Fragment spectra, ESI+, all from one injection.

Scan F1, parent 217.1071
# Large, over 50%
155.0701 [C8H11O3+ loss of C2H6O2]
# Medium, 15 to 50%
83.0492 [C5H7O+] 111.0441 [C6H7O2+] 173.0814 [C8H13O4+ loss of C2H4O] 217.1069 [C10H17O5+ (precursor)]
# Small, up to 15%
55.0546 [C4H7+] 85.0647 89.0234 101.0592 [C5H9O2+] 126.0824 127.0755 [C7H11O2+ loss of C3H6O3] 129.0543 [C6H9O3+ loss of C4H8O2] 156.0734 157.0256
Result: C10H17O5+; most likely C10H16O5 as [M+H]+. No structure assigned. tR 2.8 min.
Candidates, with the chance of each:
- Lactone G (AA-DEG), O=C1CCCCC(=O)OCCOCCO1 as [M+H]+ (0.30)
- bis(2-hydroxyethyl) hexanedioate, O=C(CCCCC(=O)OCCO)OCCO as [M+H-H2O]+ (0.17)
- other (0.53)

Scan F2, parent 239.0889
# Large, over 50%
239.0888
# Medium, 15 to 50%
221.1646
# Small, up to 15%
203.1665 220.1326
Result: Best ion formula, uncertain: C10H16NaO5+. This ion alone may not settle the call. tR 2.8 min.

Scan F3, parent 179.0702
# Large, over 50%
56.9653 105.0335 [C7H5O+ loss of C3H6O2]
# Medium, 15 to 50%
57.0339 [C3H5O+] 97.9914 116.0018 119.0490 [C8H7O+ loss of C2H4O2] 123.0440 [C7H7O2+ loss of C3H4O] 134.0122 155.9745
# Small, up to 15%
58.0655 79.0545 [C6H7+] 95.0856 96.8682 102.9482 106.0366 140.9511 142.9674 156.9697 161.1318
Result: Best ion formula, uncertain: C10H11O3+. The call may need more than this one scan. tR 2.8 min.
Candidates, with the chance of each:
- oxiran-2-ylmethyl benzoate, O=C(OCC1CO1)c1ccccc1 as [M+H]+ (0.06)
- 2,3-dihydroxypropyl benzoate, O=C(OCC(O)CO)c1ccccc1 as [M+H-H2O]+ (0.04)
- other (0.90)

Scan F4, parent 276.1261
# Large, over 50%
276.1259 [C12H22NO4S+ (precursor)]
# Medium, 15 to 50%
86.0059 [C3H4NS+] 93.0699 [C7H9+] 97.0106 [C5H5S+] 109.1011 [C8H13+] 132.0112 [C4H6NO2S+] 154.1226 [C9H16NO+] 195.0836 [C11H15OS+ loss of CH7NO3] 212.1102 [C11H18NOS+ loss of CH2O2 + H2O] 230.1208 [C11H20NO2S+ loss of CH2O2] 258.1159 [C12H20NO3S+ loss of H2O]
# Small, up to 15%
56.0498 [C3H6N+] 58.9954 [C2H3S+] 67.0545 [C5H7+] 69.0703 [C5H9+] 76.0217 [C2H6NS+] 79.0543 [C6H7+] 86.9899 [C3H3OS+] 87.0261 [C4H7S+] 91.0542 [C7H7+] 95.0856 [C7H11+] 97.0646 [C6H9O+] 105.0004 [C3H5O2S+] 107.0852 [C8H11+] 119.0856 [C9H11+] 132.9951 [C4H5O3S+] 135.0803 [C9H11O+] 137.0963 [C9H13O+] 141.0729 [C8H13S+] 151.0579 [C9H11S+] 169.0683 [C9H13OS+] 172.1331 [C9H18NO2+] 177.0732 [C11H13S+ loss of CH9NO4] 213.0941 [C11H17O2S+ loss of CH5NO2] 223.0786 [C12H15O2S+ loss of 2 H2O + NH3] 259.0986
Result: Tentatively 2-(7-carboxyheptyl)-1,3-thiazolidine-4-carboxylic acid, O=C(O)CCCCCCCC1NC(C(=O)O)CS1 (C12H21NO4S, [M+H]+). Likely class: Carboxylic acids and derivatives. tR 2.8 min.
Candidates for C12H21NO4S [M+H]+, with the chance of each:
- 2-(7-carboxyheptyl)-1,3-thiazolidine-4-carboxylic acid, O=C(O)CCCCCCCC1NC(C(=O)O)CS1 (0.68)
- other (0.32)

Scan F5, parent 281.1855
# Large, over 50%
69.0450 [C3H5N2+] 281.1844 [C15H25N2O3+ (precursor)]
# Medium, 15 to 50%
207.1858 [C13H23N2+ loss of C2H2O3] 234.1960
# Small, up to 15%
84.9599 95.0602 [C5H7N2+] 195.1382 208.1882 235.2000 236.2129 247.1914 263.1757 [C15H23N2O2+ loss of H2O]
Result: C15H25N2O3+; most likely C15H24N2O3 as [M+H]+. No structure assigned. A better scan would help confirm this. tR 2.8 min.

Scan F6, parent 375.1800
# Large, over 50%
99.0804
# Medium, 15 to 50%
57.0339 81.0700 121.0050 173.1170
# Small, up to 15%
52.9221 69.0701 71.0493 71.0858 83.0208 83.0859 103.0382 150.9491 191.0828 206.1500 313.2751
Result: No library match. No confident formula. Low-mass fragments fit 173.1170 C9H17O3+, 99.0804 C6H11O+, 83.0859 C6H11+, 81.0700 C6H9+, 71.0858 C5H11+, 71.0493 C4H7O+, 69.0701 C5H9+, 57.0339 C3H5O+. tR 2.9 min.

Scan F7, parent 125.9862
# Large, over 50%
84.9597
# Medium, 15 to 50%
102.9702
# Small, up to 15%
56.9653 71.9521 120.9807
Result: Probably not a sample metabolite as such: calcium adduct ion, CaC3H4NO2+. tR 2.9 min.

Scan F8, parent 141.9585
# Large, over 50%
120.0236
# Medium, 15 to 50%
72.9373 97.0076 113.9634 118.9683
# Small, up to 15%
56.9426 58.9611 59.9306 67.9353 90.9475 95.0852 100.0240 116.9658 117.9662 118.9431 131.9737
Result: Reads as inorganic or metal-containing ion. tR 2.9 min.

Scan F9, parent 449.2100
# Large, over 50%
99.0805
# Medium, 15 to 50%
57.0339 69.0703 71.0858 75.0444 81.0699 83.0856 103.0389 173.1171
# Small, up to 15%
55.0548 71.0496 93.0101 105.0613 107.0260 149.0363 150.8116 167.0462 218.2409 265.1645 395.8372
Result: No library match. No confident formula. Low-mass fragments fit 173.1171 C9H17O3+, 103.0389 C4H7O3+, 99.0805 C6H11O+, 83.0856 C6H11+, 81.0699 C6H9+, 75.0444 C3H7O2+, 71.0858 C5H11+, 71.0496 C4H7O+, 69.0703 C5H9+, 57.0339 C3H5O+. tR 2.9 min.

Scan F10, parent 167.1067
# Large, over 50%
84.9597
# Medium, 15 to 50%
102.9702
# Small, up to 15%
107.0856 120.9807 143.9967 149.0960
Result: Best ion formula, uncertain: C10H15O2+. Much of the strong signal is not assigned to this ion. tR 2.9 min.

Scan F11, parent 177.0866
# Large, over 50%
102.0549 [C4H8NO2+ (piece *CCNCC(=O)O)]
# Medium, 15 to 50%
56.0499 [C3H6N+] 119.0491
# Small, up to 15%
56.9652 58.0656 [C3H8N+] 58.9333 63.9845 67.0389 172.9527 177.0882 [C6H13N2O4+ (precursor)]
Result: Likely Ethylenediaminediacetic acid, O=C(O)CNCCNCC(=O)O (C6H12N2O4, [M+H]+). Likely class: Carboxylic acids and derivatives. tR 2.9 min.
Candidates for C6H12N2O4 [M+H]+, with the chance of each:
- Ethylenediaminediacetic acid, O=C(O)CNCCNCC(=O)O (0.82)
- other (0.18)

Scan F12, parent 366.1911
# Large, over 50%
220.1329 [C13H18NO2+] 366.1911 [C19H28NO6+ (precursor)]
# Small, up to 15%
62.8938 69.0335 [C4H5O+] 154.1375 197.0103
Result: Best ion formula, uncertain: C19H28NO6+. A better scan would help confirm this. tR 3.0 min.

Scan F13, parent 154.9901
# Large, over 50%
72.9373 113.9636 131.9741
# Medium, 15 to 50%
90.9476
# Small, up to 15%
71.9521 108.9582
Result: Reads as inorganic or metal-containing ion. tR 3.0 min.

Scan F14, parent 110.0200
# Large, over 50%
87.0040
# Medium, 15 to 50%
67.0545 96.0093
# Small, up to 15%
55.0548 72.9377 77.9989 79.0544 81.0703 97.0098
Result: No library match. No confident formula. tR 3.1 min.

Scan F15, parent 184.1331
# Large, over 50%
84.9597 121.1011 [C9H13+ loss of CH5NO2] 138.1275 [C9H16N+ loss of CH2O2] 184.1325 [C10H18NO2+ (precursor)]
# Medium, 15 to 50%
69.0701 [C5H9+] 93.0698 [C7H9+ loss of C3H9NO2] 95.0856 [C7H11+ loss of C3H7NO2] 139.1113 [C9H15O+ loss of CH3NO]
# Small, up to 15%
55.0548 [C4H7+] 58.0460 67.0543 [C5H7+] 79.0541 [C6H7+] 81.0699 [C6H9+] 86.0599 [C4H8NO+ loss of C6H10O] 91.9110 97.0642 [C6H9O+ loss of C4H9NO] 97.1012 [C7H13+ loss of C3H5NO2] 100.0760 [C5H10NO+ loss of C5H8O] 102.9702 107.0854 [C8H11+ loss of C2H7NO2] 111.1175 [C8H15+ loss of C2H3NO2] 120.9808 143.9969 162.0074 162.0755 174.0113
Result: Ion formula C10H18NO2+; adduct and structure open. tR 3.1 min.
Candidates, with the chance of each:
- 10-amino-10-oxodecanoic acid, NC(=O)CCCCCCCCC(=O)O as [M+H-H2O]+ (0.13)
- azacycloundecane-2,11-dione, O=C1CCCCCCCCC(=O)N1 as [M+H]+ (0.04)
- other (0.83)

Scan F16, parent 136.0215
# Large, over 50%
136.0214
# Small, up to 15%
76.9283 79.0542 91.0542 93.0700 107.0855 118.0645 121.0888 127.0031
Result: Best ion formula, uncertain: C7H6NS+. tR 3.1 min.

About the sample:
Species: Homo sapiens
Acquired on: Q Exactive
Method: C18 positive mode Q Exactive
Extract: methanol-water (4:1)
Material: blood plasma
Sampling clock time: 11:15
Time: Visit1
Clinical group: sleep deprivation
Study: ONR Primary - Human-Plasma
